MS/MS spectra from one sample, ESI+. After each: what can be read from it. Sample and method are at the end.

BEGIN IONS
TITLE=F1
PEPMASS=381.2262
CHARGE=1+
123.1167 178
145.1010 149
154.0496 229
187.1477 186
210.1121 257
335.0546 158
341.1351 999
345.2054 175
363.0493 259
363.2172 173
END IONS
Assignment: Ion formula C21H33O6+; adduct and structure open. A better scan would help confirm this. RT 3.7 min.

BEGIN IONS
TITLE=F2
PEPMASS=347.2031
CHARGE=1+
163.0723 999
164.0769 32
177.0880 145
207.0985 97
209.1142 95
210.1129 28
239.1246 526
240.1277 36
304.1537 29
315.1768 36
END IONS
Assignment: [M+H]+ of C13H26N6O5; best candidate, uncertain: COCNc1nc(N(COC)COC)nc(N(COC)COC)n1. Class: Triazines. RT 3.8 min.
Annotated peaks: 177.0880: C7H9N6+; 163.0723: C6H7N6+
Structure candidates for C13H26N6O5 [M+H]+, most likely first: COCNc1nc(N(COC)COC)nc(N(COC)COC)n1, p=69%; not listed, p=31%

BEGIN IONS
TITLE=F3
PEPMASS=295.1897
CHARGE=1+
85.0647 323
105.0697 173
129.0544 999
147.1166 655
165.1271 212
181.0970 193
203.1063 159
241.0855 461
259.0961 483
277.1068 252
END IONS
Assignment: Ion formula C17H27O4+; adduct and structure open. A better scan would help confirm this. RT 3.8 min.
Annotated peaks: 165.1271: C11H17O+; 147.1166: C11H15+; 129.0544: C6H9O3+; 105.0697: C8H9+; 85.0647: C5H9O+

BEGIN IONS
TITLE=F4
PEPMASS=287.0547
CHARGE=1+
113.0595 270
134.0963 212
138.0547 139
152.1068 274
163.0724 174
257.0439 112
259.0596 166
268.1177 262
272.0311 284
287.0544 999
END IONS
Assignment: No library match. Formula candidates: C9H17Cl2N2O4+ (score 0.08, explains 72%). Mass differences fit CO to 259.0596, CH2O to 257.0439. Fragments with one fitting formula: 138.0547 C7H8NO2+. RT 3.8 min.

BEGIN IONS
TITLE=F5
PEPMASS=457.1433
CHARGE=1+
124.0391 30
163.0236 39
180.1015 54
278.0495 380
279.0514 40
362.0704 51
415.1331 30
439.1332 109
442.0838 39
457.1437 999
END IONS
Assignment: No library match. Formula candidates: C19H25N2O11+ (score 0.56, explains 79%). The first would be C19H24N2O11 as [M+H]+. Assuming C19H25N2O11+: main product ions: 439.1332 C19H23N2O10+, 415.1331 C17H23N2O10+, 362.0704 C13H16NO11+, 278.0495 C9H12NO9+, 180.1015 C10H14NO2+, 163.0236 C5H7O6+, 124.0391 C6H6NO2+. Mass differences fit H2O to 439.1332. RT 3.9 min.

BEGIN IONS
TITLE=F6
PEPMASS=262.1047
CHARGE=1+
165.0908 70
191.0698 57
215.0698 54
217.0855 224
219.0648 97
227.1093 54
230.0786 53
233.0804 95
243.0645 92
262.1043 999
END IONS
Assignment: Tentative composition C12H17NNaO4+. A better scan would help confirm this. RT 3.7 min.

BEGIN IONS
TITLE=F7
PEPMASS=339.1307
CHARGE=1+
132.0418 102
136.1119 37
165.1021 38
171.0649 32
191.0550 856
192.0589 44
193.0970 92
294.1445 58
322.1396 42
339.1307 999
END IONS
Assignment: Tentative composition C17H20N2NaO4+. This ion alone may not settle the call. RT 3.9 min.
Annotated peaks: 339.1307: precursor; 193.0970: C10H13N2O2+; 191.0550: C8H10NNaO3+•; 165.1021: C9H13N2O+; 136.1119: C9H14N+; 132.0418: C6H7NNaO+

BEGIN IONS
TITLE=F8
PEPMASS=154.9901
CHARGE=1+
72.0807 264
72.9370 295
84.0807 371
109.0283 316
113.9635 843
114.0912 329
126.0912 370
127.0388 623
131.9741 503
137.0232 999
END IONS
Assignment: Reads as iron adduct ion (FeC4H7N2O+). RT 3.8 min.

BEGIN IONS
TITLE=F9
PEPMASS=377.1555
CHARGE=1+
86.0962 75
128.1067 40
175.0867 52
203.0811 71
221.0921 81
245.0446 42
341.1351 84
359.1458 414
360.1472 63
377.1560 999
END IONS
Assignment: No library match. No formula scored well. Mass differences fit H2O to 359.1458, 2 H2O to 341.1351. Fragments with one fitting formula: 128.1067 C7H14NO+, 86.0962 C5H12N+. Commonly read as 86.0962 (leucine or isoleucine immonium), though other structures fit. RT 3.7 min.

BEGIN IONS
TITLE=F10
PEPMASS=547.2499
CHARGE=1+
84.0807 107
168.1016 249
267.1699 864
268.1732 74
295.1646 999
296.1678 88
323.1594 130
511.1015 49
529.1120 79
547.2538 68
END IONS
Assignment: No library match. Formula candidates: C25H43N2O7S2+ (score 0.30, explains 84%). Fragments with one fitting formula: 84.0807 C5H10N+. RT 3.9 min.

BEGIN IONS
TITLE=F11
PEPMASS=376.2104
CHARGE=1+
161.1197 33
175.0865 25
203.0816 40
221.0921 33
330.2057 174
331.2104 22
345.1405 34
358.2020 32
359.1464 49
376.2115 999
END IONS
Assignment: Tentative composition C21H30NO5+. A better scan would help confirm this. RT 3.6 min.
Annotated peaks: 376.2115: precursor; 358.2020: C21H28NO4+; 330.2057: C20H28NO3+; 161.1197: C11H15N+•

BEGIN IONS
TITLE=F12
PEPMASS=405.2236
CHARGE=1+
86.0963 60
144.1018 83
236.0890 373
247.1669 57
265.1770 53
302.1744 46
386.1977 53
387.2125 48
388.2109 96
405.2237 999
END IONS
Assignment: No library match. No formula scored well. Mass differences fit H2O to 387.2125. Fragments with one fitting formula: 144.1018 C7H14NO2+, 86.0963 C5H12N+. Commonly read as 86.0963 (leucine or isoleucine immonium), though other structures fit. RT 3.9 min.

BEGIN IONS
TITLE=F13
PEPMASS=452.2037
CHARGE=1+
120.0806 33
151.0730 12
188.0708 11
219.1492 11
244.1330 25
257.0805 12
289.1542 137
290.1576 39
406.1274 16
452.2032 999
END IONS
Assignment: Tentative composition C24H31NNaO6+. A better scan would help confirm this. RT 3.7 min.

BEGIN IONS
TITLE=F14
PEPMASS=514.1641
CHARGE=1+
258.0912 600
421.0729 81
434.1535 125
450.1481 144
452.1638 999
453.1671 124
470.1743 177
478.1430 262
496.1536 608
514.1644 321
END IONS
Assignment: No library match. Formula candidates: C25H28N3O7S+ (score 0.09, explains 88%). Mass differences fit H2O to 496.1536, 2 H2O to 478.1430, CO2 to 470.1743, CH2O2 + H2O to 450.1481. RT 3.9 min.

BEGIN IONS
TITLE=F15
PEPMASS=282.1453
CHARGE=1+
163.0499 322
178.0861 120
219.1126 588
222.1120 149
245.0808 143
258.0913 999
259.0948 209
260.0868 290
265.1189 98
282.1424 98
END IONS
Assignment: Tentative composition C13H20N3O4+. A better scan would help confirm this. Some main peaks are unassigned, so the spectrum may be mixed. RT 3.7 min.

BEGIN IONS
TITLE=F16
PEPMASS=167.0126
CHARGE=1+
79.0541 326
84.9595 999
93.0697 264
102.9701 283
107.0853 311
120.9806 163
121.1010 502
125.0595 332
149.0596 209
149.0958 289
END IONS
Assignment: Reads as inorganic or metal-containing ion. A better scan would help confirm this. RT 3.7 min.

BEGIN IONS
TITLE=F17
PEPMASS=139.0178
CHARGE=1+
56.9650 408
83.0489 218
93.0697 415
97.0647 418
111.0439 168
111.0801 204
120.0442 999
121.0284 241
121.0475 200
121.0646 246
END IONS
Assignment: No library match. No formula scored well. RT 3.7 min.

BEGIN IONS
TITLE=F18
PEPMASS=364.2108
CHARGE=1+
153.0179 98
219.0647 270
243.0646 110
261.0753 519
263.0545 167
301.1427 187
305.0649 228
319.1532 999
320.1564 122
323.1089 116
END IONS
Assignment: C20H30NO5+; most likely C20H26O5 as [M+NH4]+. No structure assigned. RT 3.7 min.
Annotated peaks: 319.1532: C18H23O5+; 301.1427: C18H21O4+; 219.0647: C12H11O4+; 153.0179: C7H5O4+

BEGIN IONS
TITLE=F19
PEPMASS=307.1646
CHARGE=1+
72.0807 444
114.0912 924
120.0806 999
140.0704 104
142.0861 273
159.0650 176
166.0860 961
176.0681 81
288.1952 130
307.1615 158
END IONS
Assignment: Tentatively Acetyl-valyl-phenylalanine, CC(=O)NC(C(=O)NC(Cc1ccccc1)C(=O)O)C(C)C or a related isomer (C16H22N2O4, [M+H]+). Class: Carboxylic acids and derivatives. RT 3.8 min.
Annotated peaks: 307.1615: precursor; 166.0860: C9H12NO2+; 159.0650: C7H11O4+; 142.0861: C7H12NO2+; 140.0704: C7H10NO2+; 120.0806: C8H10N+; 114.0912: C6H12NO+; 72.0807: C4H10N+
Structure candidates for C16H22N2O4 [M+H]+, most likely first: Acetyl-valyl-phenylalanine, CC(=O)NC(C(=O)NC(Cc1ccccc1)C(=O)O)C(C)C, p=55%; not listed, p=45%

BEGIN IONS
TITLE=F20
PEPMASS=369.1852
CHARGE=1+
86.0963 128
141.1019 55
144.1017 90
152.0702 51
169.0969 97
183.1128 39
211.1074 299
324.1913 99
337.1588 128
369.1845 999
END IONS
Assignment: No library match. No formula scored well. Mass differences fit CH4O to 337.1588. Fragments with one fitting formula: 169.0969 C8H13N2O2+, 152.0702 C8H10NO2+, 144.1017 C7H14NO2+, 141.1019 C7H13N2O+, 86.0963 C5H12N+. Commonly read as 86.0963 (leucine or isoleucine immonium), though other structures fit. RT 3.8 min.

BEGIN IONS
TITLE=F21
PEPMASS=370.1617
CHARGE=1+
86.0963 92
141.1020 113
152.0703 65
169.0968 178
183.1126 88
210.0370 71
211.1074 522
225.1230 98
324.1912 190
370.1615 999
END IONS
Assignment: Tentative composition C19H25NNaO5+. A better scan would help confirm this. RT 3.9 min.

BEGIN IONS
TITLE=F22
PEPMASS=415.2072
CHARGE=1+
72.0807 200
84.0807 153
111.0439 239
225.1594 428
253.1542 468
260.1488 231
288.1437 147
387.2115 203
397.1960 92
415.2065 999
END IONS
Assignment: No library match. Formula candidates: C19H31N2O8+ (score 0.85, explains 92%). The first would be C19H30N2O8 as [M+H]+. Assuming C19H31N2O8+: peaks explained: 397.1960 C19H29N2O7+, 387.2115 C18H31N2O7+, 288.1437 C13H22NO6+, 260.1488 C12H22NO5+, 253.1542 C13H21N2O3+, 225.1594 C12H21N2O2+, 111.0439 C6H7O2+, 84.0807 C5H10N+, 72.0807 C4H10N+. Mass differences fit H2O to 397.1960, CO to 387.2115, C6H10O5 to 253.1542. RT 3.7 min.

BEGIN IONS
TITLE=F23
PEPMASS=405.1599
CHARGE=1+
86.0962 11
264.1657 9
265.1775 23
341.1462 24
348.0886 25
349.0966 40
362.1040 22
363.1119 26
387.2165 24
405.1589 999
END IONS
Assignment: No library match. No formula scored well. Mass differences fit C4H8 to 349.0966. Fragments with one fitting formula: 86.0962 C5H12N+. Commonly read as 86.0962 (leucine or isoleucine immonium), though other structures fit. RT 3.7 min.

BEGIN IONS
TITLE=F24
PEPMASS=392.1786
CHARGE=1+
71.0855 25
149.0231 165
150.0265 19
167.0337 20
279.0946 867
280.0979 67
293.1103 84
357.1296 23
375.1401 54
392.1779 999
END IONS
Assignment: C17H27N3NaO6+; most likely C17H27N3O6 as [M+Na]+. No structure assigned. RT 3.9 min.
Annotated peaks: 392.1779: precursor; 293.1103: C12H18N2NaO5+; 279.0946: C11H16N2NaO5+; 149.0231: C8H5O3+

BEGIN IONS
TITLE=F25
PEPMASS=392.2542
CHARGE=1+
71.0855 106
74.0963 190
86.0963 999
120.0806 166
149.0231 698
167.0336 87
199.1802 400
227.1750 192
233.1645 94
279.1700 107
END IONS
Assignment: Tentatively Leu-Leu-Phe, CC(C)CC(N)C(=O)NC(CC(C)C)C(=O)NC(Cc1ccccc1)C(=O)O or a related isomer (C21H33N3O4, [M+H]+). Class: Polypeptides. RT 3.6 min.
Annotated peaks: 279.1700: C15H23N2O3+; 233.1645: C14H21N2O+; 227.1750: C12H23N2O2+; 199.1802: C11H23N2O+; 167.0336: C8H7O4+; 149.0231: C8H5O3+; 120.0806: C8H10N+; 86.0963: C5H12N+; 74.0963: C4H12N+; 71.0855: C5H11+
Structure candidates for C21H33N3O4 [M+H]+, most likely first: Leu-Leu-Phe, CC(C)CC(N)C(=O)NC(CC(C)C)C(=O)NC(Cc1ccccc1)C(=O)O, p=23%; Leu-Ile-Phe, CCC(C)C(NC(=O)C(N)CC(C)C)C(=O)NC(Cc1ccccc1)C(=O)O, p=10%; Ile-Leu-Phe, CCC(C)C(N)C(=O)NC(CC(C)C)C(=O)NC(Cc1ccccc1)C(=O)O, p=6%; Ile-Ile-Phe, CCC(C)C(N)C(=O)NC(C(=O)NC(Cc1ccccc1)C(=O)O)C(C)CC, p=6%; not listed, p=55%

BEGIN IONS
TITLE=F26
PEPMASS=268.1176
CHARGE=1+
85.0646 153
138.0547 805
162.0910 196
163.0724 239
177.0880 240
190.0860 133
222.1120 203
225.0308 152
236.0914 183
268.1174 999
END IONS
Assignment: Tentative composition C13H18NO5+. RT 3.8 min.
Annotated peaks: 268.1174: precursor; 236.0914: C12H14NO4+; 222.1120: C12H16NO3+; 190.0860: C11H12NO2+; 162.0910: C10H12NO+; 138.0547: C7H8NO2+; 85.0646: C5H9O+

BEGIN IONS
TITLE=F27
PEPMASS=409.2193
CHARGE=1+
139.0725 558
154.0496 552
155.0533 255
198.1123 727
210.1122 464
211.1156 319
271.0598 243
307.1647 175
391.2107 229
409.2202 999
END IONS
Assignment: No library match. No formula scored well. Fragments with one fitting formula: 154.0496 C7H8NO3+. RT 3.9 min.

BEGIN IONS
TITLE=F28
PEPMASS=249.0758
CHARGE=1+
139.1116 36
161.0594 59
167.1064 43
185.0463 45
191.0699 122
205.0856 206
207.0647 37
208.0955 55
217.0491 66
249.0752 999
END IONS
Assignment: C13H13O5+; most likely C13H12O5 as [M+H]+. No structure assigned. RT 3.7 min.
Annotated peaks: 249.0752: precursor; 217.0491: C12H9O4+; 207.0647: C11H11O4+; 205.0856: C12H13O3+; 191.0699: C11H11O3+; 161.0594: C10H9O2+

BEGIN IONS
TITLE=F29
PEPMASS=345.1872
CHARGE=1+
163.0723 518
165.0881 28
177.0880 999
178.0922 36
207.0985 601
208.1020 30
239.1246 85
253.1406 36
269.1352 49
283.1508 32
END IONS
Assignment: Tentative composition C15H30NaO7+. This ion alone may not settle the call. RT 3.8 min.
Annotated peaks: 269.1352: C12H22NaO5+; 239.1246: C11H20NaO4+

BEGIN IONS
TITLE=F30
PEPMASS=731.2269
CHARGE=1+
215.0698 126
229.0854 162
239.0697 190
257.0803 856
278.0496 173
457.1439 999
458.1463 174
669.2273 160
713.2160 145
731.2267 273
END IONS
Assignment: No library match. Formula candidates: C32H38F3N2O14+ (score 0.50, explains 100%); C34H39N2O16+ (score 0.48, explains 97%). Mass differences fit H2O to 713.2160. RT 3.9 min.

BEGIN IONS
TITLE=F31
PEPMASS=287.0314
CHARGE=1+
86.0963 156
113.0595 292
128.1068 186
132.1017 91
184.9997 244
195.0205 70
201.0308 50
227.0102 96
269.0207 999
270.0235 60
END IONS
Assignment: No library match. No formula scored well. Mass differences fit H2O to 269.0207. Fragments with one fitting formula: 113.0595 C6H9O2+, 86.0963 C5H12N+. Commonly read as 86.0963 (leucine or isoleucine immonium), though other structures fit. RT 3.7 min.

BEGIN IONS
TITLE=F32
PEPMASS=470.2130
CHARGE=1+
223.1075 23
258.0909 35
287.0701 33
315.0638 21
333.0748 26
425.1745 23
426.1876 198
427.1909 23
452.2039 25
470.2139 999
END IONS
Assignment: C24H33NNaO7+; most likely C24H33NO7 as [M+Na]+. No structure assigned. A better scan would help confirm this. RT 3.9 min.
Annotated peaks: 470.2139: precursor; 452.2039: C24H31NNaO6+; 426.1876: C22H29NNaO6+; 258.0909: C18H12NO+

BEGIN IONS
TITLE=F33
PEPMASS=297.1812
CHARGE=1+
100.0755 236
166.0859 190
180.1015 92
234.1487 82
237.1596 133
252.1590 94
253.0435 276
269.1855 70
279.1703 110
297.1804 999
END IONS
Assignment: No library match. No formula scored well. Mass differences fit H2O to 279.1703, CO to 269.1855, CH3NO to 252.1590, C2H4O2 to 237.1596. Fragments with one fitting formula: 100.0755 C5H10NO+. RT 3.7 min.

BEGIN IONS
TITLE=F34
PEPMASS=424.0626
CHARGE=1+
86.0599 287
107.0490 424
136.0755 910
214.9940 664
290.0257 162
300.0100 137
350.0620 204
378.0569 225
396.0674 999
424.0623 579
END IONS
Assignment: C17H18N3O6S2+; most likely C17H17N3O6S2 as [M+H]+. No structure assigned. RT 3.8 min.
Annotated peaks: 424.0623: precursor; 396.0674: C16H18N3O5S2+; 378.0569: C16H16N3O4S2+; 350.0620: C15H16N3O3S2+; 300.0100: C10H10N3O4S2+; 290.0257: C9H12N3O4S2+; 136.0755: C8H10NO+; 107.0490: C7H7O+; 86.0599: C4H8NO+

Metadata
Species: Alternaria
Mass spectrometer: Q Exactive
Study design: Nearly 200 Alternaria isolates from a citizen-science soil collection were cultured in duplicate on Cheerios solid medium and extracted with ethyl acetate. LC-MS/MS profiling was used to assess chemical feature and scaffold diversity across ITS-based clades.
Time: 3 weeks
Material: fungal culture extract
Extract: ethyl acetate
Method: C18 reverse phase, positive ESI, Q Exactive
Data set: Chemical and Genetic Fungal Diversity
